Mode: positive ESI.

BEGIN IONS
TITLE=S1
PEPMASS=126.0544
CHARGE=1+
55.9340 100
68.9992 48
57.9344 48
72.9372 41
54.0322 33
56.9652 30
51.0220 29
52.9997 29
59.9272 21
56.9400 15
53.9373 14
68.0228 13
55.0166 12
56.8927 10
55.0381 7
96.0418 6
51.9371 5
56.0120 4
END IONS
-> Best ion formula, uncertain: C6H8NO2+. Much of the strong signal is not assigned to this ion. Elutes at 0.5 min.

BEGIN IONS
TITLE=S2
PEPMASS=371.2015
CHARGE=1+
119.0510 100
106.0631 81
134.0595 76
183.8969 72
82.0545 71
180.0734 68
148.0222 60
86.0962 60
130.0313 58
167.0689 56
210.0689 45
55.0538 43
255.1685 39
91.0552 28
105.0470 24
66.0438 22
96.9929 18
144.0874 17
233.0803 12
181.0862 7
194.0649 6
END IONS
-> Fragments with one fitting formula: 86.0962 C5H12N+, 55.0538 C4H7+. Often a marker: 86.0962 (leucine or isoleucine immonium); isomers are possible. Elutes at 1.4 min.

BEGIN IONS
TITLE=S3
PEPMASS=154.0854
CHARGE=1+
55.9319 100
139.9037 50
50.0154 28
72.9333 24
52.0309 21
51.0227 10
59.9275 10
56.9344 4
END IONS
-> Best ion formula, uncertain: C8H12NO2+. Much of the strong signal is not assigned to this ion. Elutes at 0.8 min.

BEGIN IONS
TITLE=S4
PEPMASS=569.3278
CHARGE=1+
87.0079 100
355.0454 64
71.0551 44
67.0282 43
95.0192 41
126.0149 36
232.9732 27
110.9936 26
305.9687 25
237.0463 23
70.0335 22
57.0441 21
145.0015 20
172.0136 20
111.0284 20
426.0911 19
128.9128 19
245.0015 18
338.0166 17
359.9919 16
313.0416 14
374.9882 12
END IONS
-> Fragments with one fitting formula: 87.0079 C3H3O3+, 67.0282 C3H3N2+, 57.0441 C2H5N2+. Elutes at 2.2 min.

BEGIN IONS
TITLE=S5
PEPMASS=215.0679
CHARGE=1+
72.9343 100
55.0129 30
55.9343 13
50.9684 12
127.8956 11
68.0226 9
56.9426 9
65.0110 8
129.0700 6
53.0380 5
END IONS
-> Fragments with one fitting formula: 129.0700 C10H9+, 68.0226 C2H2N3+. Elutes at 0.4 min.

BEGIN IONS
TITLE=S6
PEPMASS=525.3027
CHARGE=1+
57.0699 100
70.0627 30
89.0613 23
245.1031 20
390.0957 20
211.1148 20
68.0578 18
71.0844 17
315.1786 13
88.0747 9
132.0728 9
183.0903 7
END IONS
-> Fragments with one fitting formula: 88.0747 C4H10NO+, 71.0844 C5H11+, 57.0699 C4H9+. Elutes at 2.3 min.

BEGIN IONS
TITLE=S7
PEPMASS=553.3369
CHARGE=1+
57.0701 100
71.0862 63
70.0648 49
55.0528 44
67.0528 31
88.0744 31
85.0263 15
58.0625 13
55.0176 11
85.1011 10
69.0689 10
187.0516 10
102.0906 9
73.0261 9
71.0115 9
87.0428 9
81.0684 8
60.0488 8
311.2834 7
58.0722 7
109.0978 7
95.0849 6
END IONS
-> Fragments with one fitting formula: 88.0744 C4H10NO+, 87.0428 C4H7O2+, 85.1011 C6H13+, 71.0862 C5H11+, 71.0115 C3H3O2+, 70.0648 C4H8N+, 69.0689 C5H9+, 57.0701 C4H9+, 55.0528 C4H7+, 55.0176 C3H3O+. Often a marker: 70.0648 (proline immonium); isomers are possible. Elutes at 2.6 min.

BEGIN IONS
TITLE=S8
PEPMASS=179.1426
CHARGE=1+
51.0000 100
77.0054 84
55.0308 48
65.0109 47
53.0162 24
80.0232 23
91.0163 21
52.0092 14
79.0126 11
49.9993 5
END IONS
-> The ion is C12H19O+. This scan alone may not settle the call. Much of the strong signal is not assigned to this ion. Elutes at 2.5 min.

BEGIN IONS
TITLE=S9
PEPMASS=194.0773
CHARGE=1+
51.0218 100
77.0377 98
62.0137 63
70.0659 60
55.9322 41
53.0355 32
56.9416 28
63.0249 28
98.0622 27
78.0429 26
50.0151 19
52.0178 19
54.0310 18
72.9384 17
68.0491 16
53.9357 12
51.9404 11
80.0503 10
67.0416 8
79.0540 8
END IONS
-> Ranked ion formulas (unconfirmed): C8H11F3NO+ (score 0.98, explains 59%). Top candidate: [M+H]+ of C8H10F3NO. If C8H11F3NO+: fragment formulas: 77.0377 C6H5+, 70.0659 C4H8N+, 68.0491 C4H6N+, 63.0249 C2H4FO+, 51.0218 C4H3+. Elutes at 0.8 min.

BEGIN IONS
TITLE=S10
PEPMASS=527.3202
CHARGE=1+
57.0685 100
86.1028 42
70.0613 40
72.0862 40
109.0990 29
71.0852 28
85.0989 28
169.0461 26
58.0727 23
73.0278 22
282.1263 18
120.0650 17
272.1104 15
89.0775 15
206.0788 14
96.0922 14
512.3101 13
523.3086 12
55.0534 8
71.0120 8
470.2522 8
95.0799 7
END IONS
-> Likely formula C26H48O9 ([M+Na]+, ion C26H48NaO9+). Another ion of the same compound would help confirm this. Confidence 0.89. Elutes at 2.5 min.
Annotated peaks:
  169.0461 C6H10NaO4+
  73.0278 C3H5O2+
  71.0852 C5H11+
  71.0120 C3H3O2+
  57.0685 C4H9+
  55.0534 C4H7+

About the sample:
Organism or sample type: Antarctic bacteria
Instrument: Agilent QTOF
Preparation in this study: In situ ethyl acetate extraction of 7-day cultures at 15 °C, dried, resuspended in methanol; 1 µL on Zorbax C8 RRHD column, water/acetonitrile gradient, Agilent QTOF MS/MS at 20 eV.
Treatment: sodium nitroprusside (SNP)
Medium: CGA
Data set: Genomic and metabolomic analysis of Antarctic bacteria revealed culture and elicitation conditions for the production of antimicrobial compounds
Keywords: Metabolome, Antarctic, Bacteria
